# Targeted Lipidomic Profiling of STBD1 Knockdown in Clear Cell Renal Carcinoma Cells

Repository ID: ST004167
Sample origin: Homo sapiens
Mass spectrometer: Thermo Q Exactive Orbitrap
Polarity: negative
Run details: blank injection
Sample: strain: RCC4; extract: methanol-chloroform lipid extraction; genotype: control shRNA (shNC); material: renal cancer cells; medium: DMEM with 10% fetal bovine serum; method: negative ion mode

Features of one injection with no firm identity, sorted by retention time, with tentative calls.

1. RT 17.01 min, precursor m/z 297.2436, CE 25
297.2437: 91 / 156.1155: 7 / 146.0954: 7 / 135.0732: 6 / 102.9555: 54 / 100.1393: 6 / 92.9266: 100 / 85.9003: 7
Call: Ion formula probably C18H33O3-. Some main peaks are unassigned, so the spectrum may be mixed. The spectrum may be mixed.

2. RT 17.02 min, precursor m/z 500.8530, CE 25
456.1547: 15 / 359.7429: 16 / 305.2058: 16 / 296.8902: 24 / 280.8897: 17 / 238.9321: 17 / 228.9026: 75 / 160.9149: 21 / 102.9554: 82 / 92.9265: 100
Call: Reads as inorganic or metal-containing ion. (p = 0.80)

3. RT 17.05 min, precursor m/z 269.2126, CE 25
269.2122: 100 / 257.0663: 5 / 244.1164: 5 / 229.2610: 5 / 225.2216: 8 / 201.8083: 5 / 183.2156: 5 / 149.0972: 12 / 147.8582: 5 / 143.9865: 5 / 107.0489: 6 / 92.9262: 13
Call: Ion formula probably C16H29O3-. A better scan would help confirm this. The spectrum may be mixed.

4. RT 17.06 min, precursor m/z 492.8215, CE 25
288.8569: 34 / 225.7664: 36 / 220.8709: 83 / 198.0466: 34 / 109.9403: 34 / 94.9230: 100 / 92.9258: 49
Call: Reads as inorganic or metal-containing ion. (p = 0.65)

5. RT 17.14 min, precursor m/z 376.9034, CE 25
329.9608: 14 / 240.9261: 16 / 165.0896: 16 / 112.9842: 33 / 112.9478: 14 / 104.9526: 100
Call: Reads as inorganic or metal-containing ion. (p = 0.80)

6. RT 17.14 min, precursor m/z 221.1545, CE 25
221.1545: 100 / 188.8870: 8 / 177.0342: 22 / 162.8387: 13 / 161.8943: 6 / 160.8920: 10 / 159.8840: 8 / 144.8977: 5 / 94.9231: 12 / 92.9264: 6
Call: The ion is C14H21O2-. Possibly formed in the source. The spectrum may be mixed.

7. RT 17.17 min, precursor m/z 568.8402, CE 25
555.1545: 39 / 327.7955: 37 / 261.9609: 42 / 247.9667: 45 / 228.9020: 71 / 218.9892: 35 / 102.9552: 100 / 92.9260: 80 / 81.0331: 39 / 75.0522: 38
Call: Reads as inorganic or metal-containing ion. (p = 0.65)

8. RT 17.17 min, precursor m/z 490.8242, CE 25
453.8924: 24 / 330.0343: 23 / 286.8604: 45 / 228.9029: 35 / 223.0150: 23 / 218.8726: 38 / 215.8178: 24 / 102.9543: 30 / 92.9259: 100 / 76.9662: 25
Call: Reads as inorganic or metal-containing ion. (p = 0.80)

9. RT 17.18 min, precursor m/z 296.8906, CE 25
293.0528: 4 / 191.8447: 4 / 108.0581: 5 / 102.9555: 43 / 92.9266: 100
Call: Reads as salt cluster ion (C3H3O6Cl2Na4-). (p = 0.94)

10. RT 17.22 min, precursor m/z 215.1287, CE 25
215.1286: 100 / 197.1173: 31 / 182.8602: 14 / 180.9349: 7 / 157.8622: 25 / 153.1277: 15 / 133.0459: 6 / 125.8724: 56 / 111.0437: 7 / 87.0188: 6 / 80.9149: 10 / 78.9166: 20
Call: Ion formula probably C11H19O4-. A better scan would help confirm this.

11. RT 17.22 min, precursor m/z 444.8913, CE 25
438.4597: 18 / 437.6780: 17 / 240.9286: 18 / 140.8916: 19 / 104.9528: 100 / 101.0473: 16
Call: Reads as inorganic or metal-containing ion. (p = 0.65)

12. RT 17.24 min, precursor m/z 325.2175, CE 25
325.2177: 100 C22H29O2- (precursor) / 187.1594: 2 / 165.1839: 2 / 163.1122: 5 C11H15O- / 149.0962: 3 C10H13O- / 146.8760: 2 / 144.9029: 3 / 118.0425: 2 C8H6O-•
Call: Ion formula probably C22H29O2-. (p = 0.62)

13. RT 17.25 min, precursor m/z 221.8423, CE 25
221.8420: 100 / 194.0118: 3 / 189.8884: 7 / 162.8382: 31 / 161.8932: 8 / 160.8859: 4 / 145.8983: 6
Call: Reads as inorganic or metal-containing ion. (p = 0.80)

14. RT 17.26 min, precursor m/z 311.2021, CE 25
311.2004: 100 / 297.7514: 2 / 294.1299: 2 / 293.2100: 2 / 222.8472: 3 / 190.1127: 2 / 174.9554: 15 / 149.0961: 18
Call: Likely formula C21H28O2 ([M-H]-, ion C21H27O2-).

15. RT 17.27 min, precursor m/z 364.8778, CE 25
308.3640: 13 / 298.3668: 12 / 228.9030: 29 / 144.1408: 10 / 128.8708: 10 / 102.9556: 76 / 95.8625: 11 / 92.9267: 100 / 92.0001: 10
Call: Reads as inorganic or metal-containing ion. A better scan would help confirm this. (p = 0.78)

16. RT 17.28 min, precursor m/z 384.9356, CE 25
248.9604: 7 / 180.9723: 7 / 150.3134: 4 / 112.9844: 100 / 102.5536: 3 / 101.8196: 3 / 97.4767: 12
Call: Reads as salt cluster ion (C6O6F9Na2-). (p = 0.96)
